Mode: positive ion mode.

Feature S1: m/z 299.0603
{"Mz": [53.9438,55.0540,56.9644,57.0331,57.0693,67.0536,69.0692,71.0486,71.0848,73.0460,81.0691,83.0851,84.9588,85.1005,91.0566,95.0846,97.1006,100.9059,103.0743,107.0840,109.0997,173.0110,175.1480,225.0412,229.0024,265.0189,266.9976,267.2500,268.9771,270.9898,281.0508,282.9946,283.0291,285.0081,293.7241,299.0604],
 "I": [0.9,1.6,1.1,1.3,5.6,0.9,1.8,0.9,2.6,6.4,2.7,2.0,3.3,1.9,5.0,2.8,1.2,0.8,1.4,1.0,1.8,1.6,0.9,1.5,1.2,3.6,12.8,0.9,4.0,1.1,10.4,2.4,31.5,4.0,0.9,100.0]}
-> Small ions: 95.0846 C7H11+, 85.1005 C6H13+, 83.0851 C6H11+, 81.0691 C6H9+, 71.0848 C5H11+, 69.0692 C5H9+, 57.0693 C4H9+. Formula: undetermined. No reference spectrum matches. Eluted at 4.3 min.

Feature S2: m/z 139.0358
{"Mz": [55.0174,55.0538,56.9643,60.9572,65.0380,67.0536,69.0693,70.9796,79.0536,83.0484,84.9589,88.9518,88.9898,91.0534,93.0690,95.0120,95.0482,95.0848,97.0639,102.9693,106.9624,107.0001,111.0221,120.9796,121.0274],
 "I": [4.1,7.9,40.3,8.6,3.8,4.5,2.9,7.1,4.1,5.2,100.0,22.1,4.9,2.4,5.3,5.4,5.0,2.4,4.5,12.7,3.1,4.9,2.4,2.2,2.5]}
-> Small ions: 95.0120 C5H3O2+, 83.0484 C5H7O+, 55.0538 C4H7+. Formula: undetermined. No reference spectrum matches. Eluted at 4.3 min.

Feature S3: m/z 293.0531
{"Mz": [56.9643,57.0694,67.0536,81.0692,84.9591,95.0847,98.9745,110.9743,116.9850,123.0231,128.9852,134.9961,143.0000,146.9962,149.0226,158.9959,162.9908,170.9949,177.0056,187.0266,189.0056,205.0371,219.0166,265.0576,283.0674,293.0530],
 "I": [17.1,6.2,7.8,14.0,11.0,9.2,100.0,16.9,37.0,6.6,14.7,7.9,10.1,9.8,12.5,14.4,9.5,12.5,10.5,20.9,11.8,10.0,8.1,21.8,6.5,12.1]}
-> Reads as calcium adduct ion (CaC9H17O8+). Eluted at 4.3 min.

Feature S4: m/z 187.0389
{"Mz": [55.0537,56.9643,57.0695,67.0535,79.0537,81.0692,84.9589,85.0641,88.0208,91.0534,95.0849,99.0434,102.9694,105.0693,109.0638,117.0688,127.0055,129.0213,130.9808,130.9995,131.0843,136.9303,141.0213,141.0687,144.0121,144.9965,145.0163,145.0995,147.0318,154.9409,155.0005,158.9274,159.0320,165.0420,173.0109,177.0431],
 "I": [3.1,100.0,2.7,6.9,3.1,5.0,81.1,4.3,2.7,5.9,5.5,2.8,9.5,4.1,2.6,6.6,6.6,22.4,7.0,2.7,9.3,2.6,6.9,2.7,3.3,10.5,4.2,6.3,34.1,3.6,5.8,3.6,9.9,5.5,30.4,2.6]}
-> Formula: undetermined. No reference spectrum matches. Eluted at 4.3 min.

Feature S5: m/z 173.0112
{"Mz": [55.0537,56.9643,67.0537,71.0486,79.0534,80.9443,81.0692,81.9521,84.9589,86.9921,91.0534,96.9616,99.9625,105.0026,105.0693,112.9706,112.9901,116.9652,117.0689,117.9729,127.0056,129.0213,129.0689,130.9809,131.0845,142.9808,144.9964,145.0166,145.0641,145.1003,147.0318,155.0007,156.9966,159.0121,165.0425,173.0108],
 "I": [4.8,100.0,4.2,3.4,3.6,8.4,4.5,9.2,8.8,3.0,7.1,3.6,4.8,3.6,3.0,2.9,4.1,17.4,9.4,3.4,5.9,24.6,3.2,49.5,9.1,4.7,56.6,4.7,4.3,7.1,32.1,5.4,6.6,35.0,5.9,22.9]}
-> Reads as magnesium adduct ion (MgC5H9O3S+). Eluted at 4.3 min.

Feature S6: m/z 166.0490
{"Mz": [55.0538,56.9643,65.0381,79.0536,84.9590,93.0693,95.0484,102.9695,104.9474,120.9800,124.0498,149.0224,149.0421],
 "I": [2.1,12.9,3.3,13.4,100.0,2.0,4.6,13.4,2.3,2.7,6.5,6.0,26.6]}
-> Ion formula probably C8H8NO3+. This scan alone may not settle the call. Some main peaks are unassigned, so the spectrum may be mixed. Eluted at 4.3 min.

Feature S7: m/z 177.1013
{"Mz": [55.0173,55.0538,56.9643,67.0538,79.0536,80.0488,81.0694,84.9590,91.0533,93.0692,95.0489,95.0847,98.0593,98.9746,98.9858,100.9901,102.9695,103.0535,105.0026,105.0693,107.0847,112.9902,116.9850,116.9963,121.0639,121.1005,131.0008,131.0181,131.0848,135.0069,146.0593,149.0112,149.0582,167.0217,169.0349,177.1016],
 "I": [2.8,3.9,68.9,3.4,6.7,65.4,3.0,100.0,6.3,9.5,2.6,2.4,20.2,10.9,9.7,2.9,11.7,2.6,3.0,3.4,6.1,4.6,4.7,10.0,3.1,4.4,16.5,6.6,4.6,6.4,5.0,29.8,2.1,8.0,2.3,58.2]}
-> Ion formula C10H13N2O+; adduct and structure open. Some main peaks are unassigned, so the spectrum may be mixed. Eluted at 4.3 min.

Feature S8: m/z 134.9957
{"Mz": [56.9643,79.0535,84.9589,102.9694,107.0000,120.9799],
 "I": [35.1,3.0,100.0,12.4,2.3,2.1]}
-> Reads as calcium adduct ion (CaC2H7O4+). Eluted at 4.3 min.

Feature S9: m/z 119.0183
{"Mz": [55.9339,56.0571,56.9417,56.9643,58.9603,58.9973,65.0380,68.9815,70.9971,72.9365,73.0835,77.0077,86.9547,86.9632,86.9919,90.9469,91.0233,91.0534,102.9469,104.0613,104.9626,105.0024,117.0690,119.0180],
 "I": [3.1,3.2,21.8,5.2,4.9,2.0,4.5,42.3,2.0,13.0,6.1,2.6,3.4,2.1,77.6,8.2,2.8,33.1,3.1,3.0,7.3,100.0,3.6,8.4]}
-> Reads as magnesium adduct ion (MgC2H7O4+). Eluted at 4.3 min.

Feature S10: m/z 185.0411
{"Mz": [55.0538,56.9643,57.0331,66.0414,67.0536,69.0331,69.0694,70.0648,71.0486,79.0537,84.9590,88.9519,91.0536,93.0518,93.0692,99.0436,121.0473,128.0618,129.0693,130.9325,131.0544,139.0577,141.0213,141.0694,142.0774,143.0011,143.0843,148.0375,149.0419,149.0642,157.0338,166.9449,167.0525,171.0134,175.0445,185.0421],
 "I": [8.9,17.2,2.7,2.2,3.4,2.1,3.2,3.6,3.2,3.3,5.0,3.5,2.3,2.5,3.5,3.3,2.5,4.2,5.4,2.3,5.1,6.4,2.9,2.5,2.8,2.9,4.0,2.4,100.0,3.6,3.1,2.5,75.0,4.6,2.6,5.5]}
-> Ion formula probably C6H10NaO5+. Another ion of the same compound would help confirm this. Eluted at 4.3 min.

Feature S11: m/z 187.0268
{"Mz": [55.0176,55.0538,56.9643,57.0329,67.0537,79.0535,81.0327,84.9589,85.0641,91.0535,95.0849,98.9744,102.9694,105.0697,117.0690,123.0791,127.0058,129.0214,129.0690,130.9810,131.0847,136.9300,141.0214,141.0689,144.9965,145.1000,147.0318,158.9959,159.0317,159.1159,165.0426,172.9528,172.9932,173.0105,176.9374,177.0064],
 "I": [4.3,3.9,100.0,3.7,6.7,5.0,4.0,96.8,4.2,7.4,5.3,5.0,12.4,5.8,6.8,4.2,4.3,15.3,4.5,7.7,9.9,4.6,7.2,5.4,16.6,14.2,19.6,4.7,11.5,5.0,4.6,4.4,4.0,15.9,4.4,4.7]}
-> Mass differences fit CO to 159.0317. Small ions: 67.0537 C5H7+. Formula: undetermined. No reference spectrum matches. Eluted at 4.3 min.

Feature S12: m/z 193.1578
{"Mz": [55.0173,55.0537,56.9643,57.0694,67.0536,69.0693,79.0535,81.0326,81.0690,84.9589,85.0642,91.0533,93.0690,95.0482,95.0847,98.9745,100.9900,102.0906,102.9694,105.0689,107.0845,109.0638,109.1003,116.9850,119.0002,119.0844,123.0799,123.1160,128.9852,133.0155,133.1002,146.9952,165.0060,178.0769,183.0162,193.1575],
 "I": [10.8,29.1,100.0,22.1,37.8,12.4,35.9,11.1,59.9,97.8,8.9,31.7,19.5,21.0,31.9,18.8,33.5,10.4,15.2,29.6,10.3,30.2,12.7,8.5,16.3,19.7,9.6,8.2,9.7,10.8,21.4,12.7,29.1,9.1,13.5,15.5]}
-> Fragment formulas: 109.0638 C7H9O+, 95.0847 C7H11+, 91.0533 C7H7+, 81.0690 C6H9+, 79.0535 C6H7+, 67.0536 C5H7+. Ion formula C13H21O+; adduct and structure open. Eluted at 4.3 min.

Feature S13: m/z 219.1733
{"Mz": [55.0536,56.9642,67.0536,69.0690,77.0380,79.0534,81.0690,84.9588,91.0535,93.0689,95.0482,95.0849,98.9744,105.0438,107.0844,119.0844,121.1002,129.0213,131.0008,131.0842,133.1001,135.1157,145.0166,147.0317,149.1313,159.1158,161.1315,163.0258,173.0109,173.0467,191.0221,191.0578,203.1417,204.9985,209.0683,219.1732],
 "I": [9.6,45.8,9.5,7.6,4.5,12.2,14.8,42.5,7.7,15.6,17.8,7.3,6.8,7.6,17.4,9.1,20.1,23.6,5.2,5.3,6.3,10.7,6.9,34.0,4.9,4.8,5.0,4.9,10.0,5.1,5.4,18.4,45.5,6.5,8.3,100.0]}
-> Assigned ions: 203.1417 C14H19O+, 121.1002 C9H13+. Ion formula C15H23O+; adduct and structure open. Eluted at 4.3 min.
Structure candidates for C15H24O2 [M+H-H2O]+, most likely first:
28% 3,5-Di-tert-butyl-4-hydroxybenzyl alcohol, CC(C)(C)c1cc(CO)cc(C(C)(C)C)c1O
72% not listed

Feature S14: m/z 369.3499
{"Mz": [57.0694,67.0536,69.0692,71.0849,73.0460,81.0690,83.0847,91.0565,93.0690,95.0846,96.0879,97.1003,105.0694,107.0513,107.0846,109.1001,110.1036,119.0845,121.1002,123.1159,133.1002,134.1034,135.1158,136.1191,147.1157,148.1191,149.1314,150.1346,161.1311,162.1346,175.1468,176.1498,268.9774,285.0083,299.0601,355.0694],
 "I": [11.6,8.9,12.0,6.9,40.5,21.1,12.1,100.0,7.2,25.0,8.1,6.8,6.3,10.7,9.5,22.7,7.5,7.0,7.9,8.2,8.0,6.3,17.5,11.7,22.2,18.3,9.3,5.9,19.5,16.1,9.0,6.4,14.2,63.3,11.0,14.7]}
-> Ion formula C27H45+; adduct and structure open. This scan alone may not settle the call. Some main peaks are unassigned, so the spectrum may be mixed. Eluted at 4.3 min.

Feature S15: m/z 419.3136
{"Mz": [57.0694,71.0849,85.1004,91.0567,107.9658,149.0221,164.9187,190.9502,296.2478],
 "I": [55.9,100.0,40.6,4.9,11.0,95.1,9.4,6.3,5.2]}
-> Formula candidates: C26H43O4+, score 0.82. If right, neutral C26H42O4, [M+H]+. Under C26H43O4+: fragments: 149.0221 C8H5O3+, 71.0849 C5H11+. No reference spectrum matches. Eluted at 4.3 min.

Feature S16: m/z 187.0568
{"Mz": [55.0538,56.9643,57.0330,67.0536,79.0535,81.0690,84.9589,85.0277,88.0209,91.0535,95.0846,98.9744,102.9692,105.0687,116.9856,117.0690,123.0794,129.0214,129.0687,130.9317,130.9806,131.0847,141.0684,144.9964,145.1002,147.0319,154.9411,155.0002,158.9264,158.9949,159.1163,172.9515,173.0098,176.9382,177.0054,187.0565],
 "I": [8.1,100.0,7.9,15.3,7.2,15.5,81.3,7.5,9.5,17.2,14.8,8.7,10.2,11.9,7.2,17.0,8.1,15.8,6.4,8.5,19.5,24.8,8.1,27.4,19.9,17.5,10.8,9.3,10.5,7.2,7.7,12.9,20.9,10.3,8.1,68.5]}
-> Reads as calcium adduct ion (CaC6H15N2S+). Eluted at 4.3 min.

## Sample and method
Organism: Homo sapiens
Mass spectrometer: Orbitrap Fusion Lumos
Group: suite 2 material A
Method: C18 HSS T3, positive mode
Extract: cold ethanol protein precipitation
Material: plasma (NIST RM 8231 suite)
Project: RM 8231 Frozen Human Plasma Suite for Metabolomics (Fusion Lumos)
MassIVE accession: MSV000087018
